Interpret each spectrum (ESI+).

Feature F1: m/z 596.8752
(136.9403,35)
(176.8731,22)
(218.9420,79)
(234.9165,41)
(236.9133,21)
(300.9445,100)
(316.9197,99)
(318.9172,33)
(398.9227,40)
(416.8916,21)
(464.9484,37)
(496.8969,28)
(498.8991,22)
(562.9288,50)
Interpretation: Likely inorganic or metal-containing ion. tR 0.5 min.

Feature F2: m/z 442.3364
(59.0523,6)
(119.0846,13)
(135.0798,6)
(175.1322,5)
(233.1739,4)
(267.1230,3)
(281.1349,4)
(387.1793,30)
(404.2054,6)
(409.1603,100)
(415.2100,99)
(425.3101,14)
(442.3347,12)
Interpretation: Precursor loses NH3 to 425.3101. Small ions: 119.0846 C9H11+. tR 0.5 min.

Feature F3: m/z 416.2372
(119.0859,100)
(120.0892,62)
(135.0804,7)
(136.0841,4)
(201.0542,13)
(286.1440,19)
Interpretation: Candidate ion formulas, none certain: C19H34N3O7+ 0.20. Small ions: 119.0859 C9H11+. tR 0.6 min.

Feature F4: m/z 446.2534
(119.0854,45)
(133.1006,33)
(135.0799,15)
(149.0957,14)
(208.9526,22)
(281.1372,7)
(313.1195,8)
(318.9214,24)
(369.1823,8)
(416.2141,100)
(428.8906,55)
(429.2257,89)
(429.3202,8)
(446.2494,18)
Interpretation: Small ions: 133.1006 C10H13+, 119.0854 C9H11+. tR 0.8 min.

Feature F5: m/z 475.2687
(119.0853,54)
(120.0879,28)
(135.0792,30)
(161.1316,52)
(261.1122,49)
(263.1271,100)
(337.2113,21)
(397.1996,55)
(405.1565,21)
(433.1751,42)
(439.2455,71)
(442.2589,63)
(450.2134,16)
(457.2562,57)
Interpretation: Small ions: 161.1316 C12H17+, 119.0853 C9H11+. tR 1.1 min.

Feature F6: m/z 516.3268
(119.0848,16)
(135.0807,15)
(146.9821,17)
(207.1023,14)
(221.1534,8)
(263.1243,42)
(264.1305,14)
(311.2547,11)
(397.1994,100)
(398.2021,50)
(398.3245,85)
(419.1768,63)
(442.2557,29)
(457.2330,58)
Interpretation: Small ions: 135.0807 C9H11O+, 119.0848 C9H11+. tR 1.2 min.

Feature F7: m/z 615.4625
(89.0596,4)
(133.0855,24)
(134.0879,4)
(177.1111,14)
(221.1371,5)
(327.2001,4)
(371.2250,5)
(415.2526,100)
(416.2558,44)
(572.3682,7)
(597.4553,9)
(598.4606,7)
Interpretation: Candidate ion formulas, none certain: C35H67O6S+ 0.13. tR 1.9 min.

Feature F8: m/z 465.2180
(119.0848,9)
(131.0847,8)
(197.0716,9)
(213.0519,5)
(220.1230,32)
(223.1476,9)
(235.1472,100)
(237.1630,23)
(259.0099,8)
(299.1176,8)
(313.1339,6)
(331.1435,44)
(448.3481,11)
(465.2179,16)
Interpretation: Candidate ion formulas, none certain: C27H33N2O3S+ 0.34. Small ions: 131.0847 C10H11+, 119.0848 C9H11+. tR 1.9 min.

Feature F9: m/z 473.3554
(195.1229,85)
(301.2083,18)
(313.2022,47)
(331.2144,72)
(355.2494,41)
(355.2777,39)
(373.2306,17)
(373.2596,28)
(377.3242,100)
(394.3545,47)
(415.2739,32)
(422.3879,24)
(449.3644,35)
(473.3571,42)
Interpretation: Candidate ion formulas, none certain: C25H49N2O6+ 0.08. tR 2.2 min.

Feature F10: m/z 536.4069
(149.0237,11) (C8H5O3+)
(184.0752,12)
(228.1923,5)
(341.2419,6)
(366.1158,9)
(367.2823,100)
(383.2828,5)
(391.2855,11)
(401.2891,7)
(424.2871,8)
(436.3430,8)
(473.3513,24)
(473.3723,12) (C27H54O4P+ (CH5NO2 lost))
(536.4106,52) (precursor)
Interpretation: Tentative composition C28H59NO6P+. The call may need more than this one scan. tR 3.1 min.

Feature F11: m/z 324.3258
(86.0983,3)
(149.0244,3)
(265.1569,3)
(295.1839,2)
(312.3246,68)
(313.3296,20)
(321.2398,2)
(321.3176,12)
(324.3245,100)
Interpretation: Candidate ion formulas, none certain: C21H42NO+ 0.51. The first would be C21H41NO as [M+H]+. tR 4.5 min.

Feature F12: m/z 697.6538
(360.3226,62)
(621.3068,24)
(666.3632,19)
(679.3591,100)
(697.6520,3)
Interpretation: Tentative composition C44H86N2NaO2+. A better scan would help confirm this. Much of the strong signal is not assigned to this ion. tR 4.7 min.

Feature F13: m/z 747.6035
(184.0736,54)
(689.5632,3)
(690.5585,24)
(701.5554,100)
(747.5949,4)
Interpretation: Candidate ion formulas, none certain: C41H83N2O9+ 0.13. tR 5.7 min.

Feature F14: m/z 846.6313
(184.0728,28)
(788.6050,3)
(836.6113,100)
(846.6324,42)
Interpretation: Tentative composition C50H89NO7P+. Much of the strong signal is not assigned to this ion. tR 7.4 min.

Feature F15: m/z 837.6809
(184.0725,55) (C5H15NO4P+)
(185.0760,3)
(632.5645,2)
(654.5470,7)
(778.5394,11)
(837.6746,100) (precursor)
Interpretation: Likely the lipid SM 44:4;O2 (C49H93N2O6P, [M+H]+). tR 7.7 min.

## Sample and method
Sample: run type: pooled QC
Study: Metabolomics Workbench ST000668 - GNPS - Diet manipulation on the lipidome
